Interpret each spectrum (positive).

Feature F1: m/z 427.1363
strong (>30%): 427.1400 [C21H24NaO8+ (precursor)] 230.0549 [C11H11NaO4+•] 149.0596 [C9H9O2+] 123.0803 [C8H11O+] 99.0440 [C5H7O2+] 89.0596 [C4H9O2+] 85.0649 [C5H9O+]
medium (5-30%): 365.1961 241.1431 [C13H21O4+] 183.1013 [C10H15O3+] 167.0703 [C9H11O3+] 153.0907 [C9H13O2+] 151.0756 [C9H11O2+] 149.0962 [C10H13O+] 143.1066 [C8H15O2+] 139.0751 [C8H11O2+] 137.0962 [C9H13O+] 135.0804 [C9H11O+] 133.0852 [C6H13O3+] 125.0959 [C8H13O+] 109.0649 [C7H9O+] 107.0854 [C8H11+] 97.0648 [C6H9O+] 95.0855 [C7H11+] 95.0491 [C6H7O+] 81.0700 [C6H9+] 71.0495 [C4H7O+] 59.0496 [C3H7O+]
Result: Likely formula C21H24O8 ([M+Na]+, ion C21H24NaO8+). A better scan would help confirm this. Confidence 0.91. tR 2.5 min.

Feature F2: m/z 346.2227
strong (>30%): 311.1846 [C17H27O5+ (H2O + NH3 lost)] 293.1741 [C17H25O4+ (2 H2O + NH3 lost)] 275.2000 143.1068 [C8H15O2+] 125.0962 [C8H13O+] 107.0855 [C8H11+] 60.0449
medium (5-30%): 293.2105 283.1537 [C15H23O5+ (C2H9NO lost)] 225.1122 211.1328 [C12H19O3+] 155.1067 [C9H15O2+] 141.0910 [C8H13O2+] 127.1117 [C8H15O+] 125.0598 [C7H9O2+] 123.0803 [C8H11O+] 121.1013 [C9H13+] 109.1012 [C8H13+] 105.0699 [C8H9+] 99.0805 [C6H11O+] 99.0441 [C5H7O2+] 97.1013 [C7H13+] 95.0856 [C7H11+] 93.0699 [C7H9+] 85.0649 [C5H9O+] 81.0700 [C6H9+] 71.0495 [C4H7O+] 59.0496 [C3H7O+]
Result: Tentative composition C17H32NO6+. A better scan would help confirm this. Confidence 0.80. tR 2.5 min.

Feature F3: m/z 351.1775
strong (>30%): 351.1770 [C17H28NaO6+ (precursor)] 235.0941 [C11H16NaO4+]
medium (5-30%): 333.2039 293.1355 [C14H22NaO5+ (C3H6O lost)] 277.1047 [C13H18NaO5+ (C4H10O lost)] 236.0976 149.0597 [C9H9O2+]
weak (<5%): 251.1245 [C12H20NaO4+] 215.0678 183.1018 [C10H15O3+] 167.1067 [C10H15O2+] 165.0910 [C10H13O2+] 153.0910 [C9H13O2+] 139.0752 [C8H11O2+] 125.0961 [C8H13O+] 125.0595 [C7H9O2+] 123.0806 [C8H11O+] 111.0806 [C7H11O+] 109.0648 [C7H9O+] 107.0855 [C8H11+] 107.0494 [C7H7O+] 105.0335 [C7H5O+] 99.0442 [C5H7O2+] 97.0646 [C6H9O+] 95.0854 [C7H11+] 93.0699 [C7H9+] 85.0648 [C5H9O+] 81.0701 [C6H9+]
Result: Likely formula C17H28O6 ([M+Na]+, ion C17H28NaO6+). Confidence 0.82. tR 2.5 min.

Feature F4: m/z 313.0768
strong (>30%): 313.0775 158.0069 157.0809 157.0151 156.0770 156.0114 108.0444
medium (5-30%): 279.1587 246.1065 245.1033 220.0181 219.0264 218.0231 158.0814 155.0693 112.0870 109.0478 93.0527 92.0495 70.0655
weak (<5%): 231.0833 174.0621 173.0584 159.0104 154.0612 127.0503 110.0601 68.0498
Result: Small ions: 92.0495 C6H6N+, 70.0655 C4H8N+. tR 2.6 min.

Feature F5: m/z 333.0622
strong (>30%): 333.0625 [C12H14N4NaO4S+ (precursor)]
medium (5-30%): 149.0598 [C9H9O2+]
weak (<5%): 279.1941 269.1747 240.0055 [C6H7N3NaO4S+ (C6H7N lost)] 183.1011 177.0511 150.0631 137.0596 [C8H9O2+] 127.0754 [C7H11O2+] 125.0961 [C8H13O+] 123.0802 [C8H11O+] 109.0647 [C7H9O+] 107.0855 [C8H11+] 105.0335 [C7H5O+] 99.0439 [C5H7O2+] 81.0699 [C6H9+]
Result: Tentatively Sulfadimethoxine, COc1cc(NS(=O)(=O)c2ccc(N)cc2)nc(OC)n1 (C12H14N4O4S, [M+Na]+). Class: Benzene and substituted derivatives. This ion alone may not settle the call. Confidence 0.65. tR 2.6 min.

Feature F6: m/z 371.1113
strong (>30%): 371.1103 [C18H20NaO7+ (precursor)]
medium (5-30%): 233.0784 [C11H14NaO4+] 149.0597 [C9H9O2+] 127.0754 [C7H11O2+] 125.0959 [C8H13O+] 123.0804 [C8H11O+] 99.0441 [C5H7O2+] 74.0967
weak (<5%): 353.1007 [C18H18NaO6+ (H2O lost)] 337.1641 291.1946 234.0815 209.1172 [C12H17O3+] 183.1014 [C10H15O3+] 173.1367 172.1326 154.1227 153.0912 [C9H13O2+] 143.1067 [C8H15O2+] 135.0806 [C9H11O+] 125.0595 [C7H9O2+] 109.0646 [C7H9O+] 107.0856 [C8H11+] 97.0648 [C6H9O+] 95.0856 [C7H11+] 95.0493 [C6H7O+] 93.0700 [C7H9+] 89.0598 [C4H9O2+]
Result: Likely formula C18H20O7 ([M+Na]+, ion C18H20NaO7+). Confidence 0.87. tR 2.6 min.

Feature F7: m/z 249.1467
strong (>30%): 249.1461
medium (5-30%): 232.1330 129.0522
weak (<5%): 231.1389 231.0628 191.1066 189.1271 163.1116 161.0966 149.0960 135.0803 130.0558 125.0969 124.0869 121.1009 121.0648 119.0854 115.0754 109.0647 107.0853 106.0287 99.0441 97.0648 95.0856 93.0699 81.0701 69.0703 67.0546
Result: Small ions: 125.0969 C8H13O+, 121.1009 C9H13+, 119.0854 C9H11+, 107.0853 C8H11+, 95.0856 C7H11+, 93.0699 C7H9+, 81.0701 C6H9+, 69.0703 C5H9+, 67.0546 C5H7+. tR 2.6 min.

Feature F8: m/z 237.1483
strong (>30%): 237.1474 [C14H21O3+ (precursor)] 219.1381 [C14H19O2+ (H2O lost)] 151.0755 [C9H11O2+ (C5H10O lost)] 139.0753 [C8H11O2+ (C6H10O lost)]
medium (5-30%): 220.1327 209.0698 192.1378 191.0588 173.1323 [C13H17+ (CH2O2 + H2O lost)] 168.1022 161.0961 [C11H13O+ (C3H8O2 lost)] 150.0911 149.0962 [C10H13O+ (C4H8O2 lost)] 133.1013 [C10H13+] 131.0857 [C10H11+] 127.1117 [C8H15O+] 123.0804 [C8H11O+] 121.1013 [C9H13+] 119.0856 [C9H11+] 109.0649 [C7H9O+] 107.0854 [C8H11+] 105.0336 [C7H5O+] 99.0805 [C6H11O+] 95.0855 [C7H11+] 95.0491 [C6H7O+] 93.0699 [C7H9+] 81.0700 [C6H9+] 71.0494 [C4H7O+]
Result: Likely formula C14H20O3 ([M+H]+, ion C14H21O3+). Confidence 0.86. tR 2.6 min.

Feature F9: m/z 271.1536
strong (>30%): 237.1486 151.1118 [C10H15O+] 149.0598 [C9H9O2+] 133.1012 [C10H13+] 127.0754 [C7H11O2+] 109.1012 [C8H13+]
medium (5-30%): 271.1530 [C14H23O5+ (precursor)] 253.1435 [C14H21O4+ (H2O lost)] 219.1380 209.1536 [C13H21O2+ (CH2O3 lost)] 169.1223 [C10H17O2+] 153.0911 [C9H13O2+] 151.0756 [C9H11O2+] 149.0961 [C10H13O+] 139.0754 [C8H11O2+] 134.1046 123.1169 [C9H15+] 109.0648 [C7H9O+] 107.0855 [C8H11+] 105.0699 [C8H9+] 99.0805 [C6H11O+] 99.0441 [C5H7O2+] 95.0855 [C7H11+] 93.0700 [C7H9+] 91.0542 [C7H7+] 83.0493 [C5H7O+] 81.0701 [C6H9+] 67.0546 [C5H7+]
Result: Tentative composition C14H23O5+. A better scan would help confirm this. Confidence 0.71. tR 2.6 min.

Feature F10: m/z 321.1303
strong (>30%): 321.1311 [C15H22NaO6+ (precursor)] 123.0804 [C8H11O+]
medium (5-30%): 183.1016 [C10H15O3+] 124.0838 95.0855 [C7H11+] 81.0701 [C6H9+]
weak (<5%): 287.1481 229.1435 227.1273 189.1123 [C9H17O4+] 184.1048 141.0912 125.0959 [C8H13O+] 117.0547 [C5H9O3+] 107.0854 105.0699 99.0804 99.0439 97.1012 95.0491 93.0700 82.0733 79.0545 [C6H7+]
Result: Likely formula C15H22O6 ([M+Na]+, ion C15H22NaO6+). Confidence 0.79. tR 2.6 min.

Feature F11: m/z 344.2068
strong (>30%): 239.1277 [C13H19O4+] 221.1174
medium (5-30%): 327.1785 [C17H27O6+ (NH3 lost)] 309.1688 [C17H25O5+ (H2O + NH3 lost)] 291.1949 273.1848 265.1430 [C15H21O4+ (C2H9NO2 lost)] 233.1537 [C15H21O2+] 222.1207 205.1223 189.0911 [C12H13O2+] 167.1432 [C11H19O+] 163.0754 [C10H11O2+] 149.0598 [C9H9O2+] 145.0648 [C10H9O+] 127.0754 [C7H11O2+] 125.0961 [C8H13O+] 123.0805 [C8H11O+] 107.0856 [C8H11+] 105.0335 [C7H5O+] 99.0440 [C5H7O2+] 95.0856 [C7H11+] 59.0496 [C3H7O+]
weak (<5%): 153.0909 [C9H13O2+] 135.0802 [C9H11O+] 109.0649 [C7H9O+] 93.0699 [C7H9+] 71.0494 [C4H7O+]
Result: Likely formula C17H26O6 ([M+NH4]+, ion C17H30NO6+). A better scan would help confirm this. Confidence 0.82. tR 2.6 min.

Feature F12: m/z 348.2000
strong (>30%): 313.1639 [C16H25O6+ (H2O + NH3 lost)] 295.1532 [C16H23O5+ (2 H2O + NH3 lost)] 189.1122 [C9H17O4+] 125.0961 [C8H13O+] 125.0597 [C7H9O2+] 97.1012 [C7H13+]
medium (5-30%): 314.1670 277.1433 [C16H21O4+ (H9NO3 lost)] 171.1015 [C9H15O3+] 153.0913 [C9H13O2+] 143.1067 [C8H15O2+] 143.0703 [C7H11O3+] 135.0805 [C9H11O+] 121.1011 [C9H13+] 119.0857 [C9H11+] 109.1011 [C8H13+] 109.0648 [C7H9O+] 107.0854 [C8H11+] 99.0804 [C6H11O+] 99.0440 [C5H7O2+] 97.0647 [C6H9O+] 95.0855 [C7H11+] 93.0700 [C7H9+] 85.0648 [C5H9O+] 83.0856 [C6H11+] 81.0700 [C6H9+] 79.0545 [C6H7+] 67.0546 [C5H7+]
Result: Tentative composition C16H30NO7+. tR 2.6 min.

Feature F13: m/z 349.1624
strong (>30%): 349.1618 [C17H26NaO6+ (precursor)]
medium (5-30%): 313.1637 295.1538 [C16H23O5+ (CH3NaO lost)] 189.1120 [C9H17O4+] 125.0961 [C8H13O+] 125.0597 [C7H9O2+] 99.0441 [C5H7O2+]
weak (<5%): 315.1804 314.1679 296.1570 171.1018 [C9H15O3+] 157.0865 [C8H13O3+] 153.0911 [C9H13O2+] 143.1067 [C8H15O2+] 143.0701 [C7H11O3+] 139.0754 [C8H11O2+] 135.0802 [C9H11O+] 123.0804 [C8H11O+] 109.0649 [C7H9O+] 107.0855 [C8H11+] 107.0492 [C7H7O+] 97.1012 [C7H13+] 97.0648 [C6H9O+] 93.0698 [C7H9+] 85.0650 [C5H9O+] 83.0856 [C6H11+] 81.0701 [C6H9+] 67.0545 [C5H7+]
Result: Likely formula C17H26O6 ([M+Na]+, ion C17H26NaO6+). Confidence 0.76. tR 2.6 min.

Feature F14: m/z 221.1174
strong (>30%): 221.1175 [C13H17O3+ (precursor)] 175.0278 161.0963 [C11H13O+ (C2H4O2 lost)] 145.0647 [C10H9O+ (C3H8O2 lost)]
medium (5-30%): 203.1075 [C13H15O2+ (H2O lost)] 193.0382 179.1067 [C11H15O2+ (C2H2O lost)] 175.1119 [C12H15O+ (CH2O2 lost)] 163.0756 [C10H11O2+ (C3H6O lost)] 162.1003 157.1015 [C12H13+ (CH2O2 + H2O lost)] 157.0172 137.0962 [C9H13O+ (C4H4O2 lost)] 137.0608 [C8H9O2+ (C5H8O lost)] 135.0807 [C9H11O+ (C4H6O2 lost)] 133.1010 [C10H13+ (C3H4O3 lost)] 133.0650 [C9H9O+ (C4H8O2 lost)] 123.0441 [C7H7O2+ (C6H10O lost)] 119.0858 [C9H11+] 109.0647 [C7H9O+] 107.0856 [C8H11+] 105.0697 [C8H9+] 105.0334 [C7H5O+] 95.0857 [C7H11+] 93.0698 [C7H9+] 90.9768 59.0496 [C3H7O+] 56.9654
Result: Likely formula C13H16O3 ([M+H]+, ion C13H17O3+). Confidence 0.84. tR 2.7 min.

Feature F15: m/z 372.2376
strong (>30%): 291.1951 [C18H27O3+ (CH7NO3 lost)] 233.0784 227.1275 [C12H19O4+] 189.1123 [C9H17O4+] 149.0597 [C9H9O2+] 143.1068 [C8H15O2+] 129.0548 [C6H9O3+] 125.0962 [C8H13O+] 111.0441 [C6H7O2+] 107.0856 [C8H11+] 101.0598 [C5H9O2+] 99.0441 [C5H7O2+] 97.1012 [C7H13+] 83.0494 [C5H7O+] 55.0548 [C4H7+]
medium (5-30%): 319.1904 [C19H27O4+ (2 H2O + NH3 lost)] 309.2057 [C18H29O4+ (CH5NO2 lost)] 273.1839 [C18H25O2+ (CH9NO4 lost)] 153.0911 [C9H13O2+] 141.0910 [C8H13O2+] 135.0807 [C9H11O+] 123.0804 [C8H11O+] 111.0807 [C7H11O+] 109.0651 [C7H9O+] 95.0855 [C7H11+] 93.0701 [C7H9+] 83.0857 [C6H11+] 81.0700 [C6H9+]
Result: Likely formula C19H30O6 ([M+NH4]+, ion C19H34NO6+). Confidence 0.77. tR 2.7 min.

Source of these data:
Organism or sample type: Homo sapiens
Instrument: Q Exactive
Study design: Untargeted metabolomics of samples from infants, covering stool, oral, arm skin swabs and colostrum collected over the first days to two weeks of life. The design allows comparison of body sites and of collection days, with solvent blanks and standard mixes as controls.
Extract: ethanol-water (9:1)
Method: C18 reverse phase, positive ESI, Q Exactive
Time: day 1
Material: oral cavity swab
